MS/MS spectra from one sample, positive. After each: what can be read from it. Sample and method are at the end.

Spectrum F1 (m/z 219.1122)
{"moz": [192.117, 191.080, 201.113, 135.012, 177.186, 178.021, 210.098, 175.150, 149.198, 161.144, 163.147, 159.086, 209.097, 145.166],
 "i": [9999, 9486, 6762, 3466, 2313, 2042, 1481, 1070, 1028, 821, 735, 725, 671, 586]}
Best ion formula, uncertain: C12H15N2O2+. This scan alone may not settle the call. Some main peaks are unassigned, so the spectrum may be mixed. tR 502 s.

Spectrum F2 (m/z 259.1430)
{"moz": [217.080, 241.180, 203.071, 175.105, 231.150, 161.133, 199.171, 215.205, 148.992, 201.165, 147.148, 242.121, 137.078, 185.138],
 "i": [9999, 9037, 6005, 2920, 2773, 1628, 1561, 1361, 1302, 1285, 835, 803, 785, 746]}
Losses from the precursor: CO to 231.150. Low-mass fragments fit 161.133 C12H17+. No formula scored well. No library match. tR 503 s.

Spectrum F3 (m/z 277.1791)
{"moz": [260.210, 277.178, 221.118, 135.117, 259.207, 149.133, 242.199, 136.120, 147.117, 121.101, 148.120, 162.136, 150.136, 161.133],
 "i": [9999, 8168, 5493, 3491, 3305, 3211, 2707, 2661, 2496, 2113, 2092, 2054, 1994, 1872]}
Best ion formula, uncertain: C17H25O3+. tR 530 s.

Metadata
Sample origin: Homo sapiens
Acquired on: LTQ Orbitrap Velos
Preparation in this study: MPLEx chloroform/methanol extraction; lipid (organic) phase dried and analysed by LC-MS/MS in positive mode on an LTQ Orbitrap Velos.
Material: Calu-3 2B4 cells
Method: lipidomics, positive mode
Treatment: mock infection
Time: 12 hours
Title: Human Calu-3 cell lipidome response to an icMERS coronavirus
